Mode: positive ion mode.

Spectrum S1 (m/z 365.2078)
319.1639  1.00 C17H23N2O4+
291.1675  0.99 C16H23N2O3+
166.0868  0.78
194.0819  0.55
148.0769  0.53
301.1555  0.48 C17H21N2O3+
273.1637  0.39
292.1728  0.31
240.1264  0.26
259.1524  0.26 C13H23O5+
299.1385  0.22 C17H19N2O3+
167.0876  0.20
182.0819  0.20
320.1675  0.17
Call: Best ion formula, uncertain: C19H29N2O5+. tR 3.7 min.
Possible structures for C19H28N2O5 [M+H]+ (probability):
CCOC(=O)C12CC(=O)C3CC(O)CN3C(=O)N(C)CCCC=CC1C2 0.07
CCOC(=O)N1CCC2(CC1)OC(=O)C(C)=C2C(=O)NC1CCCCC1 0.04
none of these 0.89

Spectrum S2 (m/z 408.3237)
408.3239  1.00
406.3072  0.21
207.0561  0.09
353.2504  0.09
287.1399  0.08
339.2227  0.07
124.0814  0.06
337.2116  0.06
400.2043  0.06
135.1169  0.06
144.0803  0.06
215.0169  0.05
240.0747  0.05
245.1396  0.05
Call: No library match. No formula scored well. Fragments with one fitting formula: 144.0803 C10H10N+, 135.1169 C10H15+. tR 3.7 min.

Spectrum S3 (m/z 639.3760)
639.3760  1.00 precursor
593.3303  0.99 C33H45N4O6+
468.2503  0.99 C26H34N3O5+
344.1696  0.49 C16H26NO7+
594.3362  0.46
469.2553  0.31
177.0535  0.24 C10H9O3+
637.2678  0.20
595.3483  0.18 C33H47N4O6+
285.1597  0.18 C17H21N2O2+
126.0933  0.18
301.1538  0.18 C17H21N2O3+
329.1550  0.13
343.1651  0.13
Call: C35H51N4O7+; most likely C35H50N4O7 as [M+H]+. No structure assigned. Likely class: Tetrapyrroles and derivatives. A better scan would help confirm this. tR 3.8 min.

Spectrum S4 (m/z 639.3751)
593.3342  1.00 C33H45N4O6+
468.2485  0.94 C26H34N3O5+
639.3767  0.91 precursor
469.2534  0.37
344.1678  0.35 C16H26NO7+
594.3408  0.34
343.1654  0.18
177.0557  0.14
637.2674  0.13
301.1498  0.12 C12H21N4O5+
470.2650  0.10 C26H36N3O5+
345.1752  0.10 C14H25N4O6+
595.3376  0.09
211.1223  0.08 C14H15N2+
Call: C35H51N4O7+; most likely C35H50N4O7 as [M+H]+. No structure assigned. Likely class: Tetrapyrroles and derivatives. tR 3.8 min.

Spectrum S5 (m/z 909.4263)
909.4266  1.00 precursor
643.2656  0.06
644.2593  0.05
615.2640  0.03
506.2018  0.03
757.3371  0.03
564.2744  0.02
289.1537  0.02 C16H21N2O3+
481.1996  0.02
507.2141  0.02
643.1904  0.02 C34H31N2O11+
595.3119  0.02
551.2670  0.02
645.2652  0.02
Call: Best ion formula, uncertain: C50H61N4O12+. Another ion of the same compound would help confirm this. tR 3.8 min.

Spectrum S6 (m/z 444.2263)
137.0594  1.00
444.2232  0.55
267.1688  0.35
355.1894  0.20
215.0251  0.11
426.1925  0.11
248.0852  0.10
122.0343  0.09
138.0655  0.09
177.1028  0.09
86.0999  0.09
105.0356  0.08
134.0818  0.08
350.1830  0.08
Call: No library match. Formula candidates: C20H35N3O6P+ 0.10. tR 3.8 min.

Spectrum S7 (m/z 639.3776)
593.3324  1.00 C33H45N4O6+
639.3752  0.52 precursor
594.3326  0.49
637.2772  0.47
344.1703  0.38 C16H26NO7+
468.2506  0.38 C26H34N3O5+
343.1606  0.31 C14H23N4O6+
469.2561  0.23 C28H37O6+
371.1093  0.23 C20H19O7+
285.1602  0.18
137.0597  0.15 C8H9O2+
210.1227  0.15 C10H16N3O2+
602.0250  0.11
599.3011  0.11
Call: C35H51N4O7+; most likely C35H50N4O7 as [M+H]+. No structure assigned. Likely class: Tetrapyrroles and derivatives. A better scan would help confirm this. tR 3.8 min.

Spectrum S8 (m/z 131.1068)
131.1065  1.00 precursor
89.0592  0.58
83.0493  0.12 C5H7O+
75.0431  0.06 C3H7O2+
101.0591  0.06 C5H9O2+
107.0695  0.06
103.0768  0.05
90.0613  0.04
86.0959  0.04
113.0939  0.03
121.0853  0.03
90.0166  0.02
87.0439  0.02
119.0301  0.02
Call: C7H15O2+; most likely C7H14O2 as [M+H]+. No structure assigned. Likely class: Fatty Acyls. A better scan would help confirm this. tR 3.9 min.
Possible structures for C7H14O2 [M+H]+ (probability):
Heptanoate, CCCCCCC(=O)O 0.32
2-methylhexanoic acid, CCCCC(C)C(=O)O 0.05
5-methylhexanoic acid, CC(C)CCCC(=O)O 0.04
CCCC(C)CC(=O)O 0.04
Methyl hexanoate, CCCCCC(=O)OC 0.03
none of these 0.52

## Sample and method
Source: Homo sapiens
Acquired on: impact
Preparation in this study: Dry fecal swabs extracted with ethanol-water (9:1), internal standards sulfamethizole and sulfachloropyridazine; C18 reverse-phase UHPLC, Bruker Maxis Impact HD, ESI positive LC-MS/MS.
Sample: extract: ethanol-water (9:1); method: C18 reverse phase, ESI positive, Maxis Impact HD; material: feces; time: day 24; clinical group: healthy
Study: Malawi Legume Study
Accession: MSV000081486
